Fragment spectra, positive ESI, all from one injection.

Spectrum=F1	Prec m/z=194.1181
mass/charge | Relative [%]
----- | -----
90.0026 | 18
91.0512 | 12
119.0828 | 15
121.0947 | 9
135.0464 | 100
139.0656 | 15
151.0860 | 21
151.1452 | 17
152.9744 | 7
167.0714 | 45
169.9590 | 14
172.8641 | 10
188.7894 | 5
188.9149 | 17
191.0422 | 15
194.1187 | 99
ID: Best ion formula, uncertain: C11H16NO2+. Much of the strong signal is not assigned to this ion. Retention 399 s.

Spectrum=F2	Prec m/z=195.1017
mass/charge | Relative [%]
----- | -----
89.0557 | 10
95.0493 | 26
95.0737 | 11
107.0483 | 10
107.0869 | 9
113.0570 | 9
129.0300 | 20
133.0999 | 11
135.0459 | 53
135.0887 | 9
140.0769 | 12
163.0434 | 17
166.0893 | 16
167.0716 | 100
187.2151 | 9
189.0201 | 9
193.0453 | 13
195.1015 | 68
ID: The ion is C11H15O3+. Retention 401 s.

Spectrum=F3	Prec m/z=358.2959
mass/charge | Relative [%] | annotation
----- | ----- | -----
85.0290 | 44 | C4H5O2+
93.0663 | 2 | 
109.1006 | 3 | 
118.9795 | 2 | 
125.1034 | 2 | 
139.0776 | 2 | 
144.1027 | 4 | C7H14NO2+
159.1243 | 2 | 
175.0240 | 2 | 
184.9476 | 2 | 
197.0258 | 2 | 
197.1901 | 3 | C13H25O+
293.2589 | 2 | 
299.2186 | 8 | 
300.2316 | 3 | 
320.8463 | 2 | 
340.2769 | 2 | 
358.2960 | 100 | C20H40NO4+ precursor
ID: Best ion formula, uncertain: C20H40NO4+. Likely class: Fatty Acyls. Confidence 0.82. Retention 404 s.

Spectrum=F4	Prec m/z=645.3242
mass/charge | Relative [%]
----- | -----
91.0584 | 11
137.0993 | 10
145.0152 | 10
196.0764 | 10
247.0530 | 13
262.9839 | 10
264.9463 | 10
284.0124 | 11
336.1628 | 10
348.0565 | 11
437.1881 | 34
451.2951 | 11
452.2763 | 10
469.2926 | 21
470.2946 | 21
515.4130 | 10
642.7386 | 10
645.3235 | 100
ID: The ion is C33H50NaO11+. This scan alone may not settle the call. Retention 405 s.

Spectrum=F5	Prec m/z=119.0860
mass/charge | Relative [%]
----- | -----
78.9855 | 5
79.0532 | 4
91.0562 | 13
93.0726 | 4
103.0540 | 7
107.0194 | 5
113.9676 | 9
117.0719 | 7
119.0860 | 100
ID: The ion is C9H11+. Retention 407 s.

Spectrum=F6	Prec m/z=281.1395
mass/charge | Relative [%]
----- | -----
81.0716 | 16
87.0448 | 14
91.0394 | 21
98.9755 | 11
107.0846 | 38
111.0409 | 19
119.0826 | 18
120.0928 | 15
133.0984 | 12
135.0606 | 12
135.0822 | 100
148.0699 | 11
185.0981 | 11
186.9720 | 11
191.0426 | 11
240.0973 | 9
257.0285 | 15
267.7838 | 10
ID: The ion is C15H21O5+. This scan alone may not settle the call. Much of the strong signal is not assigned to this ion. Retention 410 s.

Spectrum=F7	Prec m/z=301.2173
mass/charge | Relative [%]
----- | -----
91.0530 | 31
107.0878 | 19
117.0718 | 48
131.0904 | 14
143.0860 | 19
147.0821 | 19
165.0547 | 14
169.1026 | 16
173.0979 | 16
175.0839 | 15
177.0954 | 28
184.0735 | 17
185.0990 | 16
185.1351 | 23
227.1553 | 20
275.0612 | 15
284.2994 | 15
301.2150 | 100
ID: Fragments with one fitting formula: 169.1026 C13H13+, 143.0860 C11H11+. No formula scored well. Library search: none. Retention 411 s.

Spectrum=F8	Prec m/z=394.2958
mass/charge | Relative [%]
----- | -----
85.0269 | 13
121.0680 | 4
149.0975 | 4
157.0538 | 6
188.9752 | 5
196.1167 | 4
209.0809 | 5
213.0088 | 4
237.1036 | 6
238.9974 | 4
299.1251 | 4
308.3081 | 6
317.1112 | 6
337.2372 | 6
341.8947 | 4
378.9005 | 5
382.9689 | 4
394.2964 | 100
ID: Best ion formula, uncertain: C23H40NO4+. Retention 412 s.

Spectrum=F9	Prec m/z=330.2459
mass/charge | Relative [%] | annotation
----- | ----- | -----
81.0706 | 11 | C6H9+
95.0881 | 17 | 
98.1046 | 11 | 
119.0842 | 12 | 
123.1215 | 9 | 
147.1179 | 17 | C11H15+
193.1975 | 36 | 
194.2025 | 9 | 
217.1960 | 19 | C16H25+
235.2014 | 19 | 
251.0642 | 8 | 
253.2163 | 15 | C16H29O2+ (loss of C2H7NS)
268.2609 | 9 | 
313.1924 | 14 | 
313.2209 | 100 | C18H33O2S+ (loss of NH3)
314.2268 | 14 | 
315.2171 | 8 | 
330.2410 | 11 | 
ID: Best ion formula, uncertain: C18H36NO2S+. This scan alone may not settle the call. Confidence 0.87. Retention 414 s.

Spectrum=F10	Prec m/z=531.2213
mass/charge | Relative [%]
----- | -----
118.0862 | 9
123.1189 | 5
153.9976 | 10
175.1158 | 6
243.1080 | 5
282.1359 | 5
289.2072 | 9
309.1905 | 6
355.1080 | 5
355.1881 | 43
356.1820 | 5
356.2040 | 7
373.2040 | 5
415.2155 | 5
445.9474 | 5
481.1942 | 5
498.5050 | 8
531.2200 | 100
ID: Best ion formula, uncertain: C26H36NaO10+. This scan alone may not settle the call. Retention 415 s.

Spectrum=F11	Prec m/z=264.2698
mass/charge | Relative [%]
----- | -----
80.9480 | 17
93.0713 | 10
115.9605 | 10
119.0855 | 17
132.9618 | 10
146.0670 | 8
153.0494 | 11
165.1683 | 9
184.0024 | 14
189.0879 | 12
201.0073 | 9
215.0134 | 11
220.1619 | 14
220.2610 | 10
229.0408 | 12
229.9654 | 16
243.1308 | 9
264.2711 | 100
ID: Best ion formula, uncertain: C18H34N+. This scan alone may not settle the call. Retention 416 s.

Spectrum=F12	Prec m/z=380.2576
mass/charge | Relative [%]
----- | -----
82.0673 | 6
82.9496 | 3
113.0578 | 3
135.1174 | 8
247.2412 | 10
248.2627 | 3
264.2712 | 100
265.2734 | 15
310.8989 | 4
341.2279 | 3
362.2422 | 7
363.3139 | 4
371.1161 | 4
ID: The ion is C18H39NO5P+. Much of the strong signal is not assigned to this ion. Retention 418 s.

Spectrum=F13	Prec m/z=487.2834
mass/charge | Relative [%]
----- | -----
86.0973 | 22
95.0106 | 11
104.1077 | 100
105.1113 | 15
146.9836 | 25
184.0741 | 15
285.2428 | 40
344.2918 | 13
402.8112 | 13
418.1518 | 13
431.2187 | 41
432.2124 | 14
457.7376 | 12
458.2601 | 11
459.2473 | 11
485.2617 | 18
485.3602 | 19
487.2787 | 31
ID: Fragments with one fitting formula: 104.1077 C5H14NO+, 86.0973 C5H12N+. Often a marker: 104.1077 (choline); isomers are possible. No formula scored well. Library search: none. Retention 420 s.

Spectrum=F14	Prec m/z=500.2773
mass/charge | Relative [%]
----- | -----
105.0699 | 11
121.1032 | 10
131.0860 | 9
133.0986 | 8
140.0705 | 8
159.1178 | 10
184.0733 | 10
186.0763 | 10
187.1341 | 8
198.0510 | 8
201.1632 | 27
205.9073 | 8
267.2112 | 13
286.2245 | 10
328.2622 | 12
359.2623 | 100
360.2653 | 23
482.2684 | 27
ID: Best ion formula, uncertain: C25H43NO7P+. Retention 427 s.

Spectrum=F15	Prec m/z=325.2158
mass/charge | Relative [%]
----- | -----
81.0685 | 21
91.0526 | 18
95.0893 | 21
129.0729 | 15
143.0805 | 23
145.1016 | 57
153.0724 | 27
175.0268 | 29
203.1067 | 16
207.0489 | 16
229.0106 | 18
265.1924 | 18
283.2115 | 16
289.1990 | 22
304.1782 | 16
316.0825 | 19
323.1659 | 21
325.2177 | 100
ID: Best ion formula, uncertain: C22H29O2+. Much of the strong signal is not assigned to this ion. Retention 427 s.

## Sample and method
Species: Homo sapiens
Mass spectrometer: maXis 4G
Preparation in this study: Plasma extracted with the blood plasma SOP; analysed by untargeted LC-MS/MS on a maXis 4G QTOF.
Material: blood plasma
Clinical group: healthy
Dataset: Nobel twin study blood plasma
Tags: blood, serum, twins, NAFLD, Cirrhosis
